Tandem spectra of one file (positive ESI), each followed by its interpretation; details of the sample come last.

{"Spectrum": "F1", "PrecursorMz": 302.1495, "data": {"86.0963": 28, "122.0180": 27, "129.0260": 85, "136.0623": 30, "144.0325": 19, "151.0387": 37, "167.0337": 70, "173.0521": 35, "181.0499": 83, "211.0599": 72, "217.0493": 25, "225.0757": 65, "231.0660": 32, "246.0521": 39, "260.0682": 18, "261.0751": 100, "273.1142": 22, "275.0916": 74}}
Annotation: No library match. No confident formula. By mass alone: 86.0963 C5H12N+. Retention 1.9 min.

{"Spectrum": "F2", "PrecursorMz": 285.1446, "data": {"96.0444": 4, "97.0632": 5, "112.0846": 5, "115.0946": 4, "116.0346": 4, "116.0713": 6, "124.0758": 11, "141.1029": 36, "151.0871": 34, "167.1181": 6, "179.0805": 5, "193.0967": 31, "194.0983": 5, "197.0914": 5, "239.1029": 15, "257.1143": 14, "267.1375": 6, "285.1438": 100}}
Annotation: Best ion formula, uncertain: C13H21N2O5+. Confidence 0.87. Retention 1.7 min.
Peak formulas, by exact mass: 96.0444 = C5H6NO+; 116.0346 = C4H6NO3+; 116.0713 = C5H10NO2+; 124.0758 = C7H10NO+; 141.1029 = C7H13N2O+; 151.0871 = C8H11N2O+; 167.1181 = C9H15N2O+; 179.0805 = C9H11N2O2+; 193.0967 = C10H13N2O2+; 197.0914 = C9H13N2O3+; 239.1029 = C11H15N2O4+; 285.1438 = C13H21N2O5+ (precursor)

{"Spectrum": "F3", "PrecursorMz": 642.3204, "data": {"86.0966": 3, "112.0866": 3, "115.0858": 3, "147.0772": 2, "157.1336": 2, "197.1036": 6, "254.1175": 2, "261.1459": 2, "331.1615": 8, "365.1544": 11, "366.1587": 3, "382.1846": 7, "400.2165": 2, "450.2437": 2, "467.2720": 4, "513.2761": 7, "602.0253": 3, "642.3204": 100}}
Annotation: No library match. No confident formula. Losses from the precursor: C5H7NO3 to 513.2761. By mass alone: 157.1336 C8H17N2O+, 112.0866 C5H10N3+, 86.0966 C5H12N+. Retention 2.7 min.

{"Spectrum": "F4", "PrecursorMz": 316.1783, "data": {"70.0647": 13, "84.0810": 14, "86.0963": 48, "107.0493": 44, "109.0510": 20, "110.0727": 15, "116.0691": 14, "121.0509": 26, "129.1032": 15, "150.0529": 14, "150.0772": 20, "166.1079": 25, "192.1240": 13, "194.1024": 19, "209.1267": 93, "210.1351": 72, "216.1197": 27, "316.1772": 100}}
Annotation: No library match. No confident formula. By mass alone: 150.0772 C6H8N5+, 121.0509 C5H5N4+, 109.0510 C4H5N4+, 107.0493 C7H7O+, 86.0963 C5H12N+, 84.0810 C5H10N+, 70.0647 C4H8N+. Retention 2.8 min.

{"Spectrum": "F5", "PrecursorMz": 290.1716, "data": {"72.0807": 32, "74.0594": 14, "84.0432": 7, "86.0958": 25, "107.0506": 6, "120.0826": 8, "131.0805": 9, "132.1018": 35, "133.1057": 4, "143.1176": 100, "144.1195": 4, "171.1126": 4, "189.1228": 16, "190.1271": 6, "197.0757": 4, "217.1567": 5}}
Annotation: Ion C12H24N3O5+, likely [M+H]+ of C12H23N3O5; structure open. Confidence 0.76. Retention 1.6 min.
Peak formulas, by exact mass: 72.0807 = C4H10N+; 74.0594 = C3H8NO+; 86.0958 = C5H12N+; 132.1018 = C6H14NO2+; 143.1176 = C7H15N2O+; 171.1126 = C8H15N2O2+; 189.1228 = C8H17N2O3+
Possible structures for C12H23N3O5 [M+H]+ (probability): Thr-Gly-Ile, CCC(C)C(NC(=O)CNC(=O)C(N)C(C)O)C(=O)O: 10%; Gly-Ile-Thr, CCC(C)C(NC(=O)CN)C(=O)NC(C(=O)O)C(C)O: 7%; Ala-Val-Thr, CC(N)C(=O)NC(C(=O)NC(C(=O)O)C(C)O)C(C)C: 7%; Thr-Gly-Leu, CC(C)CC(NC(=O)CNC(=O)C(N)C(C)O)C(=O)O: 6%; Val-Ala-Thr, CC(NC(=O)C(N)C(C)C)C(=O)NC(C(=O)O)C(C)O: 6%; other: 64%

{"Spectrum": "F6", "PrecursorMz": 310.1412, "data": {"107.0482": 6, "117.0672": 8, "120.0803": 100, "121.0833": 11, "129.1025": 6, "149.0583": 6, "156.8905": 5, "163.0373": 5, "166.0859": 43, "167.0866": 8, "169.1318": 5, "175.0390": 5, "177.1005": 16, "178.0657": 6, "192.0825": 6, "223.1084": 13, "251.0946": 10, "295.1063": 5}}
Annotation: [M+H]+ of C14H19N3O5; probably Ser-Gly-Phe, NC(CO)C(=O)NCC(=O)NC(Cc1ccccc1)C(=O)O or a near isomer. Confidence 0.73. Retention 1.6 min.
Peak formulas, by exact mass: 107.0482 = C7H7O+; 120.0803 = C8H10N+; 129.1025 = C6H13N2O+; 166.0859 = C9H12NO2+; 175.0390 = C10H7O3+; 178.0657 = C13H8N+; 223.1084 = C11H15N2O3+
Possible structures for C14H19N3O5 [M+H]+ (probability): Ser-Gly-Phe, NC(CO)C(=O)NCC(=O)NC(Cc1ccccc1)C(=O)O: 73%; other: 27%

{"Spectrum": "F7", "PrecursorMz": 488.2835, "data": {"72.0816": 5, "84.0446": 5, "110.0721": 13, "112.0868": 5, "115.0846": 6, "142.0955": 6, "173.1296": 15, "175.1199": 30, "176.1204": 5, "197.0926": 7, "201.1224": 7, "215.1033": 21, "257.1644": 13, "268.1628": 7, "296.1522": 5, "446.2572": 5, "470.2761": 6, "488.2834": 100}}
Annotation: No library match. No confident formula. By mass alone: 112.0868 C5H10N3+, 84.0446 C4H6NO+. Retention 1.4 min.

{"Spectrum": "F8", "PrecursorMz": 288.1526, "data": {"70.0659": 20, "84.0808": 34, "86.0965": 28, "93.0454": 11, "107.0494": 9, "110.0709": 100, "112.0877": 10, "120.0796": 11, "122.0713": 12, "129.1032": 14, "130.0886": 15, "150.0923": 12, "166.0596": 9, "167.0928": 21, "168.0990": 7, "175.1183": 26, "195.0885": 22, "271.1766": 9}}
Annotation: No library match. No confident formula. By mass alone: 167.0928 C7H11N4O+, 122.0713 C6H8N3+, 110.0709 C5H8N3+, 86.0965 C5H12N+, 84.0808 C5H10N+. Retention 2.9 min.

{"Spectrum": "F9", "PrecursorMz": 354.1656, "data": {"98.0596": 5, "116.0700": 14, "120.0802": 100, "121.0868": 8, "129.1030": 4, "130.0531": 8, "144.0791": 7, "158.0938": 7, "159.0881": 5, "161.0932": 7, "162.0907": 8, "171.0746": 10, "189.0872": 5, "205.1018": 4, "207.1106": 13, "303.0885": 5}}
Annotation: Tentatively Phe-Ser-Thr, CC(O)C(NC(=O)C(CO)NC(=O)C(N)Cc1ccccc1)C(=O)O or a related isomer (C16H23N3O6, [M+H]+). Confidence 0.50. Retention 2.0 min.
Peak formulas, by exact mass: 98.0596 = C5H8NO+; 116.0700 = C5H10NO2+; 120.0802 = C8H10N+; 121.0868 = C5H13O3+; 129.1030 = C6H13N2O+; 162.0907 = C10H12NO+; 189.0872 = C7H13N2O4+
Possible structures for C16H23N3O6 [M+H]+ (probability): Ser-Phe-Thr, CC(O)C(NC(=O)C(Cc1ccccc1)NC(=O)C(N)CO)C(=O)O: 7%; Phe-Ser-Thr, CC(O)C(NC(=O)C(CO)NC(=O)C(N)Cc1ccccc1)C(=O)O: 6%; other: 87%

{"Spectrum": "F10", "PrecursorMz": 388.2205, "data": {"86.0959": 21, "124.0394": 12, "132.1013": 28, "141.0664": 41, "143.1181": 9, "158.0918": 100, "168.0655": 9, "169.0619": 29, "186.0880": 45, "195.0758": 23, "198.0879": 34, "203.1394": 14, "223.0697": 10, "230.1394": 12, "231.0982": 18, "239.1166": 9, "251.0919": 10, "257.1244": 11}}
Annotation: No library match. No confident formula. By mass alone: 168.0655 C8H10NO3+, 158.0918 C6H12N3O2+, 143.1181 C7H15N2O+, 141.0664 C6H9N2O2+, 124.0394 C6H6NO2+, 86.0959 C5H12N+. Retention 2.0 min.

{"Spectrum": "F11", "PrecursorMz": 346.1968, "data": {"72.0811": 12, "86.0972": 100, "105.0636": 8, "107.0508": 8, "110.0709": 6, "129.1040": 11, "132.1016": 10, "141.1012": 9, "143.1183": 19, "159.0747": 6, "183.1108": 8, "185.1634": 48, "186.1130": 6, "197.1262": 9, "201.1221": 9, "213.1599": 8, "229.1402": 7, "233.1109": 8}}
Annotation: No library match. No confident formula. Losses from the precursor: C8H13NO5 to 143.1183. By mass alone: 143.1183 C7H15N2O+, 132.1016 C6H14NO2+, 110.0709 C5H8N3+, 72.0811 C4H10N+. Retention 1.0 min.

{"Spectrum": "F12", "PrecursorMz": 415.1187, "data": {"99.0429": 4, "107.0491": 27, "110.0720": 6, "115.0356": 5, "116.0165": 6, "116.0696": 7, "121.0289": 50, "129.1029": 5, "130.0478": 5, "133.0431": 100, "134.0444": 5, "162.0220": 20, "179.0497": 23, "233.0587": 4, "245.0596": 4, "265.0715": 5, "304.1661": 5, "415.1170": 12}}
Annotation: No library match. No confident formula. By mass alone: 107.0491 C7H7O+. Retention 2.8 min.

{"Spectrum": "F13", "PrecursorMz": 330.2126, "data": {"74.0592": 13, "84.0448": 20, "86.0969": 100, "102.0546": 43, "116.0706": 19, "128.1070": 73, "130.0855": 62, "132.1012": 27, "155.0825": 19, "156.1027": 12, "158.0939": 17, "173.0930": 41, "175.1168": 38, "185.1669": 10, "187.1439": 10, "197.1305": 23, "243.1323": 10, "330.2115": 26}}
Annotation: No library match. No confident formula. By mass alone: 128.1070 C7H14NO+, 116.0706 C5H10NO2+, 102.0546 C4H8NO2+, 86.0969 C5H12N+, 84.0448 C4H6NO+. Retention 1.8 min.

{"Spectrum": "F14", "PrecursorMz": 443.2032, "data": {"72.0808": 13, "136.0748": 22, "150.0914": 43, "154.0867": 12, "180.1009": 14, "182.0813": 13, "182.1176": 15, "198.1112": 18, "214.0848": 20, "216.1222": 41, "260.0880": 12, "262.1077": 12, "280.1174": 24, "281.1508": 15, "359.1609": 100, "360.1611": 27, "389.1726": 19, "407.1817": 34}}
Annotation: Ion C20H31N2O9+, likely [M+H]+ of C20H30N2O9; structure open. Confidence 0.81. Retention 0.9 min.
Peak formulas, by exact mass: 72.0808 = C4H10N+; 136.0748 = C8H10NO+; 150.0914 = C9H12NO+; 154.0867 = C8H12NO2+; 182.0813 = C9H12NO3+; 182.1176 = C10H16NO2+; 216.1222 = C10H18NO4+; 260.0880 = C11H16O7+•; 262.1077 = C14H16NO4+; 280.1174 = C14H18NO5+; 359.1609 = C19H23N2O5+; 407.1817 = C20H27N2O7+
Possible structures for C20H30N2O9 [M+H]+ (probability): CC(C)C(NCC1(O)OCC(O)C(O)C1O)C(=O)NC(Cc1ccc(O)cc1)C(=O)O: 18%; CC(C)C(NCC(=O)C(O)C(O)C(O)CO)C(=O)NC(Cc1ccc(O)cc1)C(=O)O (in silico): 10%; other: 72%

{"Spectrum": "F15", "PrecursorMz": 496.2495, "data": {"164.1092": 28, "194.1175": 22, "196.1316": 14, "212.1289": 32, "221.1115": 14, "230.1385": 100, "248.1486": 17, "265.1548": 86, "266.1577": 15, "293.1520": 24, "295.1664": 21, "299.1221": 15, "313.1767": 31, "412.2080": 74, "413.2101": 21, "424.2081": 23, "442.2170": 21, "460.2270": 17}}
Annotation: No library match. No confident formula. Losses from the precursor: 2 H2O to 460.2270, 3 H2O to 442.2170. Retention 1.1 min.

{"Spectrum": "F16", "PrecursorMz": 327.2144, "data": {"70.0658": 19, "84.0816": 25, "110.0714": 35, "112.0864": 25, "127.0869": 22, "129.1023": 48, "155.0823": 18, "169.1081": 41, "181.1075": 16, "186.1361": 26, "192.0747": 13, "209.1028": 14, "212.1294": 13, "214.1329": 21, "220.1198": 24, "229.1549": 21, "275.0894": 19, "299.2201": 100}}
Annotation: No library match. Formula candidates: C14H27N6O3+ (66% of fragment height). Losses from the precursor: CO to 299.2201. By mass alone: 169.1081 C7H13N4O+, 129.1023 C6H13N2O+, 127.0869 C6H11N2O+, 112.0864 C5H10N3+, 110.0714 C5H8N3+, 70.0658 C4H8N+. Retention 2.8 min.

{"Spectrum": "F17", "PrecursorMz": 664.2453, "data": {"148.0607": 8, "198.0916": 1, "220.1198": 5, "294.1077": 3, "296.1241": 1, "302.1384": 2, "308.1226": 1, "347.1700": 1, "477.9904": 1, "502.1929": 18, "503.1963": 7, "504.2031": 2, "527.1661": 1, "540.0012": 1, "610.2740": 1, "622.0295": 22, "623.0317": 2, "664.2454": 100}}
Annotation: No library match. No confident formula. Losses from the precursor: C6H10O5 to 502.1929. By mass alone: 148.0607 C5H10NO4+. Retention 2.7 min.

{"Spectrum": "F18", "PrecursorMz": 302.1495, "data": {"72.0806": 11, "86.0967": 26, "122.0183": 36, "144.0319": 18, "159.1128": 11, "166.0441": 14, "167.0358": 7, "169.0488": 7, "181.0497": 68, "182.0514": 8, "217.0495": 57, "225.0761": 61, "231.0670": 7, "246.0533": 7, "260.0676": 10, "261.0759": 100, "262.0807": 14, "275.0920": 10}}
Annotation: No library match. No confident formula. By mass alone: 159.1128 C7H15N2O2+, 86.0967 C5H12N+, 72.0806 C4H10N+. Retention 1.3 min.

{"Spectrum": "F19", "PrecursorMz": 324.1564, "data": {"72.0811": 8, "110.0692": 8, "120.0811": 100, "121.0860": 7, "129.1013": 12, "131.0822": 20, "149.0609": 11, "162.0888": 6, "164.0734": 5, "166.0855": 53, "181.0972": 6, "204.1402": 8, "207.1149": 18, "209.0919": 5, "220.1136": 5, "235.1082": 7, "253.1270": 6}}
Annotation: [M+H]+ of C15H21N3O5; probably Ala-Ser-Phe, CC(N)C(=O)NC(CO)C(=O)NC(Cc1ccccc1)C(=O)O or a near isomer. Confidence 0.74. Retention 2.1 min.
Peak formulas, by exact mass: 72.0811 = C4H10N+; 120.0811 = C8H10N+; 129.1013 = C6H13N2O+; 131.0822 = C5H11N2O2+; 166.0855 = C9H12NO2+; 181.0972 = C9H13N2O2+; 209.0919 = C10H13N2O3+; 235.1082 = C12H15N2O3+
Possible structures for C15H21N3O5 [M+H]+ (probability): Ala-Ser-Phe, CC(N)C(=O)NC(CO)C(=O)NC(Cc1ccccc1)C(=O)O: 74%; other: 26%

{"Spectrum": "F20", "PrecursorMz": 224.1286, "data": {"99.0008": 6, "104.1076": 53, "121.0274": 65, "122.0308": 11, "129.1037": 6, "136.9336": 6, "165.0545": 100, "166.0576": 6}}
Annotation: Best ion formula, uncertain: C12H18NO3+. This spectrum alone may not be enough to confirm it. Confidence 0.74. Retention 2.2 min.
Peak formulas, by exact mass: 104.1076 = C5H14NO+; 165.0545 = C9H9O3+

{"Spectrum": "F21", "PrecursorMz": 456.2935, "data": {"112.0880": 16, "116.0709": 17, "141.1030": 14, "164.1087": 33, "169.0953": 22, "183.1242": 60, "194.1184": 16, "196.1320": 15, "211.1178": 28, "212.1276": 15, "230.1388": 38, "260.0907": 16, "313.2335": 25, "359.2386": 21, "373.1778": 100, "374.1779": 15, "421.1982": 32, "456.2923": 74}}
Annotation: Ion C20H38N7O5+, likely [M+H]+ of C20H37N7O5; structure open. Likely class: Polypeptides. Confidence 0.93. Retention 2.6 min.
Peak formulas, by exact mass: 116.0709 = C5H10NO2+; 141.1030 = C7H13N2O+; 169.0953 = C6H11N5O+•; 183.1242 = C8H15N4O+; 194.1184 = C11H16NO2+; 196.1320 = C9H16N4O+•; 211.1178 = C7H13N7O+•; 212.1276 = C11H18NO3+; 230.1388 = C11H20NO4+; 313.2335 = C14H29N6O2+; 456.2923 = C20H38N7O5+ (precursor)
Possible structures for C20H37N7O5 [M+H]+ (probability): CCC(C)C(NC(=O)C(C)NC(=O)C(N)CCCNC(=N)N)C(=O)N1CCCC1C(=O)O (in silico): 8%; CC(C)CC(NC(=O)C(C)NC(=O)C(N)CCCNC(=N)N)C(=O)N1CCCC1C(=O)O (in silico): 3%; other: 89%

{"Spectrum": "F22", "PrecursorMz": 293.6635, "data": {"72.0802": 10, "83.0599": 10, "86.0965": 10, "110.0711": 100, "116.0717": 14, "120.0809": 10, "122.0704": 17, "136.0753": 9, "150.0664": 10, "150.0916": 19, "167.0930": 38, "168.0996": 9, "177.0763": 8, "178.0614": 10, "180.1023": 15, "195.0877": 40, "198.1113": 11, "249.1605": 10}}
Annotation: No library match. No confident formula. By mass alone: 86.0965 C5H12N+, 83.0599 C4H7N2+, 72.0802 C4H10N+. Retention 2.9 min.

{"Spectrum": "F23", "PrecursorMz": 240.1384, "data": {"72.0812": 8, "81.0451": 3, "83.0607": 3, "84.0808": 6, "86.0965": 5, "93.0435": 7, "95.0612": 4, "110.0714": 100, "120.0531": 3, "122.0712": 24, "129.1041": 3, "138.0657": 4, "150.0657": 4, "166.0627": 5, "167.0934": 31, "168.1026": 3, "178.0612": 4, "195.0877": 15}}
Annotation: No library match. No confident formula. By mass alone: 86.0965 C5H12N+, 72.0812 C4H10N+. Retention 2.9 min.

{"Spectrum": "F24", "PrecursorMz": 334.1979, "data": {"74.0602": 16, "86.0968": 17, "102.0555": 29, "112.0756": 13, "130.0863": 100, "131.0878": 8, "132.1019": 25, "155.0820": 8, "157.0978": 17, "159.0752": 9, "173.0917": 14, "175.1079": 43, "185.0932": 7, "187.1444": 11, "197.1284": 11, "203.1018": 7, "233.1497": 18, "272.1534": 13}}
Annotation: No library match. Formula candidates: C14H28N3O6+ (75% of fragment height). By mass alone: 173.0917 C7H13N2O3+, 157.0978 C7H13N2O2+, 155.0820 C7H11N2O2+, 132.1019 C6H14NO2+, 130.0863 C6H12NO2+, 112.0756 C6H10NO+, 102.0555 C4H8NO2+, 86.0968 C5H12N+, 74.0602 C3H8NO+. Retention 1.8 min.

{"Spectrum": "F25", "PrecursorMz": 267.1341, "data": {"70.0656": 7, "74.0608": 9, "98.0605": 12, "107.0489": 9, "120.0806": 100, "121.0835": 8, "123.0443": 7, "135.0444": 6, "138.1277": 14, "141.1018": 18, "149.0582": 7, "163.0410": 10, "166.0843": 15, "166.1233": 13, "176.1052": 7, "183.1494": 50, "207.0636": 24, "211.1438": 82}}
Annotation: Ion C13H19N2O4+, likely [M+H]+ of C13H18N2O4; structure open. Likely class: Carboxylic acids and derivatives. Confidence 0.89. Retention 1.4 min.
Peak formulas, by exact mass: 70.0656 = C4H8N+; 74.0608 = C3H8NO+; 98.0605 = C5H8NO+; 107.0489 = C7H7O+; 120.0806 = C8H10N+; 123.0443 = C7H7O2+; 135.0444 = C8H7O2+; 138.1277 = C9H16N+; 141.1018 = C7H13N2O+; 166.1233 = C10H16NO+; 183.1494 = C10H19N2O+; 211.1438 = C11H19N2O2+
Possible structures for C13H18N2O4 [M+H]+ (probability): H-Thr-Phe-OH, CC(O)C(N)C(=O)NC(Cc1ccccc1)C(=O)O: 21%; other: 79%

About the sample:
Source given for the study: food metagenome
Acquired on: maXis
Study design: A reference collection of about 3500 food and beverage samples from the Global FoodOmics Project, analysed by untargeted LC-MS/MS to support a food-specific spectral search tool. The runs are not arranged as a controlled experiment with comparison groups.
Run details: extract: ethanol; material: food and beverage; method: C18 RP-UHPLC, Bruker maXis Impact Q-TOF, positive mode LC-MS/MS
Data set: Global Foodomics dataset 3500
